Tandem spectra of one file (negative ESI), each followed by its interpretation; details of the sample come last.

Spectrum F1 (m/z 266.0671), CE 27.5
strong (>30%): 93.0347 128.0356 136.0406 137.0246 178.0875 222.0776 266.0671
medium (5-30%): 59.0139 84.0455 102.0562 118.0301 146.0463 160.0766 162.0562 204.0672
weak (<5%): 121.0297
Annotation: Tentatively 2-[(2-hydroxybenzoyl)amino]pentanedioic acid, O=C(O)CCC(NC(=O)c1ccccc1O)C(=O)O (C12H13NO6, [M-H]-).
Possible structures for C12H13NO6 [M-H]- (probability): 2-[(2-hydroxybenzoyl)amino]pentanedioic acid, O=C(O)CCC(NC(=O)c1ccccc1O)C(=O)O: 0.67; not listed: 0.33
Fragment ions: m/z 59.0139 C2H3O2-; m/z 84.0455 C4H6NO-; m/z 93.0347 C6H5O-; m/z 102.0562 C4H8NO2-; m/z 118.0301 C7H4NO-; m/z 121.0297 C7H5O2-; m/z 128.0356 C5H6NO3-; m/z 136.0406 C7H6NO2-; m/z 137.0246 C7H5O3-; m/z 146.0463 C5H8NO4-; m/z 160.0766 C10H10NO-; m/z 162.0562 C9H8NO2-; m/z 178.0875 C10H12NO2- (C2O4 lost); m/z 204.0672 C11H10NO3- (CH2O3 lost); m/z 222.0776 C11H12NO4- (CO2 lost); m/z 266.0671 C12H12NO6- (precursor)

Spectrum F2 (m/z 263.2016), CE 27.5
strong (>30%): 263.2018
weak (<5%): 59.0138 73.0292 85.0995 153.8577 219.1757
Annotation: Likely formula C17H28O2 ([M-H]-, ion C17H27O2-).
Possible structures for C17H28O2 [M-H]- (probability): Guaiol acetate, CC(=O)OC(C)(C)C1CCC(C)C2=C(C1)C(C)CC2: 0.14; not listed: 0.86
Fragment ions: m/z 59.0138 C2H3O2-; m/z 73.0292 C3H5O2-; m/z 219.1757 C15H23O- (C2H4O lost); m/z 263.2018 C17H27O2- (precursor)

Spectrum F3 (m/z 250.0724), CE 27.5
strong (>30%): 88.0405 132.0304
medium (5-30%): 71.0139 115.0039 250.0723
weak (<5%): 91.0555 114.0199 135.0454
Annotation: Likely Phenylacetylaspartic acid, O=C(O)CC(NC(=O)Cc1ccccc1)C(=O)O (C12H13NO5, [M-H]-). Class: Carboxylic acids and derivatives.
Possible structures for C12H13NO5 [M-H]- (probability): Phenylacetylaspartic acid, O=C(O)CC(NC(=O)Cc1ccccc1)C(=O)O: 0.85; not listed: 0.15
Fragment ions: m/z 71.0139 C3H3O2-; m/z 88.0405 C3H6NO2-; m/z 91.0555 C7H7- (piece *Cc1ccccc1); m/z 114.0199 C4H4NO3-; m/z 115.0039 C4H3O4- (piece *C(CC(=O)O)C(=O)O); m/z 132.0304 C4H6NO4- (piece *NC(CC(=O)O)C(=O)O); m/z 135.0454 C8H7O2-; m/z 250.0723 C12H12NO5- (precursor)

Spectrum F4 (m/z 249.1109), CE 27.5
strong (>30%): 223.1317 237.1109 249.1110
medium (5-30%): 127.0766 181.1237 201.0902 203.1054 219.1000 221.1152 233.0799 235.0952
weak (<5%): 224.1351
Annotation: Precursor loses CH2O2 to 203.1054. Small ions: 127.0766 C7H11O2-.

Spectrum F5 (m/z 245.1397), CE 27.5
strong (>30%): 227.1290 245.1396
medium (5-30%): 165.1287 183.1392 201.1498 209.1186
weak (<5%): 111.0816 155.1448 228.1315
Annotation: Tentatively 5-hydroxydodecanedioic acid, O=C(O)CCCCCCC(O)CCCC(=O)O or a related isomer (C12H22O5, [M-H]-).
Possible structures for C12H22O5 [M-H]- (probability): 5-hydroxydodecanedioic acid, O=C(O)CCCCCCC(O)CCCC(=O)O: 0.20; 6-hydroxydodecanedioic acid, O=C(O)CCCCCC(O)CCCCC(=O)O: 0.16; 4-hydroxydodecanedioic acid, O=C(O)CCCCCCCC(O)CCC(=O)O (in silico): 0.06; not listed: 0.58
Fragment ions: m/z 111.0816 C7H11O-; m/z 155.1448 C10H19O- (C2H2O4 lost); m/z 165.1287 C11H17O- (CH4O4 lost); m/z 183.1392 C11H19O2- (CH2O3 lost); m/z 201.1498 C11H21O3- (CO2 lost); m/z 209.1186 C12H17O3- (2 H2O lost); m/z 227.1290 C12H19O4- (H2O lost); m/z 245.1396 C12H21O5- (precursor)

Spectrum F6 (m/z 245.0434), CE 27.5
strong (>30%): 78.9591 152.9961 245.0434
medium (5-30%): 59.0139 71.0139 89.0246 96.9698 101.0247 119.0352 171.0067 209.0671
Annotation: Tentative composition C6H14O8P-.
Fragment ions: m/z 59.0139 C2H3O2-; m/z 71.0139 C3H3O2-; m/z 78.9591 O3P-; m/z 89.0246 C3H5O3-; m/z 96.9698 H2O4P-; m/z 101.0247 C4H5O3-; m/z 119.0352 C4H7O4-; m/z 152.9961 C3H6O5P- (C3H8O3 lost); m/z 171.0067 C3H8O6P- (C3H6O2 lost); m/z 245.0434 C6H14O8P- (precursor)

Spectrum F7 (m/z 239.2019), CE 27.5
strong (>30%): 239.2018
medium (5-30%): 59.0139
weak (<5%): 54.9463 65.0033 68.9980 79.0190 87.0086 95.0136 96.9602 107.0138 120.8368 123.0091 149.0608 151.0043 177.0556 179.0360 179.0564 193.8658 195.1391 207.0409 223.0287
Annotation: Likely formula C15H28O2 ([M-H]-, ion C15H27O2-).

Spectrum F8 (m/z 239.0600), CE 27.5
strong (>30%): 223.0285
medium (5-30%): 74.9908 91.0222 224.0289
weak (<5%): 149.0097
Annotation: Candidate ion formulas, none certain: C8H15O6S- (score 0.75, explains 82%). Under C8H15O6S-: fragments: 223.0285 C7H11O6S-, 149.0097 C4H5O6-, 91.0222 C3H7OS-, 74.9908 C2H3OS-.

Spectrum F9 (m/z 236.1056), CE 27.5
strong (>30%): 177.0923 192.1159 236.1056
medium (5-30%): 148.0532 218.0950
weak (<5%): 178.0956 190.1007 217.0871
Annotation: Precursor loses H2O to 218.0950, CO2 to 192.1159. Candidate ion formulas, none certain: C9H19NO4P- (score 0.08, explains 87%).

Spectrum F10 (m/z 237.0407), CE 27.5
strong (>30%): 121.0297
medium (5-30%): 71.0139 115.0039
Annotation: Tentatively 2-(benzoyloxy)butanedioic acid, O=C(O)CC(OC(=O)c1ccccc1)C(=O)O (C11H10O6, [M-H]-). Class: Benzene and substituted derivatives.
Possible structures for C11H10O6 [M-H]- (probability): 2-(benzoyloxy)butanedioic acid, O=C(O)CC(OC(=O)c1ccccc1)C(=O)O: 0.70; not listed: 0.30
Fragment ions: m/z 71.0139 C3H3O2-; m/z 115.0039 C4H3O4-; m/z 121.0297 C7H5O2-

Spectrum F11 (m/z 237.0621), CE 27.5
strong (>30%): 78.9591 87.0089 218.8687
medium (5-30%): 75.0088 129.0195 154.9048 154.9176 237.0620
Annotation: Small ions: 129.0195 C5H5O4-, 87.0089 C3H3O3-, 75.0088 C2H3O3-.

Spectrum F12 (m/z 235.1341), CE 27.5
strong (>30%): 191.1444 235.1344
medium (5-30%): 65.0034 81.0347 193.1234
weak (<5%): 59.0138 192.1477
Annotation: Tentatively 4-hydroxy-6-(non-8-en-1-yl)-pyran-2-one, C=CCCCCCCCc1cc(O)cc(=O)o1 (C14H20O3, [M-H]-).
Possible structures for C14H20O3 [M-H]- (probability): 4-hydroxy-6-(non-8-en-1-yl)-pyran-2-one, C=CCCCCCCCc1cc(O)cc(=O)o1: 0.58; not listed: 0.42
Fragment ions: m/z 59.0138 C2H3O2-; m/z 65.0034 C4HO-; m/z 81.0347 C5H5O-; m/z 191.1444 C13H19O- (CO2 lost); m/z 193.1234 C12H17O2- (C2H2O lost); m/z 235.1344 C14H19O3- (precursor)

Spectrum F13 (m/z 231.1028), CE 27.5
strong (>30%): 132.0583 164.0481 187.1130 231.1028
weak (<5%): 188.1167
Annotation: Tentatively 3-[4-hydroxy-3-(3-methylbut-2-enyl)phenyl]prop-2-enoic acid, CC(C)=CCc1cc(C=CC(=O)O)ccc1O or a related isomer (C14H16O3, [M-H]-).
Possible structures for C14H16O3 [M-H]- (probability): 3-[4-hydroxy-3-(3-methylbut-2-enyl)phenyl]prop-2-enoic acid, CC(C)=CCc1cc(C=CC(=O)O)ccc1O: 0.41; 2-hydroxy-3-[3-(3-methylbut-2-enyl)phenyl]prop-2-enoic acid, CC(C)=CCc1cccc(C=C(O)C(=O)O)c1: 0.08; not listed: 0.51
Fragment ions: m/z 132.0583 C9H8O-•; m/z 164.0481 C9H8O3-•; m/z 187.1130 C13H15O- (CO2 lost); m/z 231.1028 C14H15O3- (precursor)

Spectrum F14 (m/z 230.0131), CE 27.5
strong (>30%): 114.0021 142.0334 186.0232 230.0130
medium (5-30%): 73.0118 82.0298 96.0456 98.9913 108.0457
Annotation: Tentatively O=C(O)C1CSC2(C(=O)O)CCC(=O)N12 (C8H9NO5S, [M-H]-).
Possible structures for C8H9NO5S [M-H]- (probability): O=C(O)C1CSC2(C(=O)O)CCC(=O)N12: 0.54; not listed: 0.46
Fragment ions: m/z 73.0118 C3H5S-; m/z 82.0298 C4H4NO-; m/z 96.0456 C5H6NO-; m/z 98.9913 C4H3OS-; m/z 108.0457 C6H6NO-; m/z 114.0021 C4H4NOS-; m/z 142.0334 C6H8NOS- (C2O4 lost); m/z 186.0232 C7H8NO3S- (CO2 lost); m/z 230.0130 C8H8NO5S- (precursor)

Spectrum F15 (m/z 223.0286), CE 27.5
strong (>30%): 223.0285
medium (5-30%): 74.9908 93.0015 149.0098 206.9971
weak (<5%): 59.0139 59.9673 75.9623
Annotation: Candidate ion formulas, none certain: C7H11O6S- (score 0.83, explains 83%). If right, neutral C7H12O6S, [M-H]-. Under C7H11O6S-: fragments: 206.9971 C6H7O6S-, 149.0098 C4H5O6-, 93.0015 C2H5O2S-, 74.9908 C2H3OS-, 59.0139 C2H3O2-.

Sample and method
Species named by the depositors: Rhynchosia volubilis
Mass spectrometer: Q Exactive
Data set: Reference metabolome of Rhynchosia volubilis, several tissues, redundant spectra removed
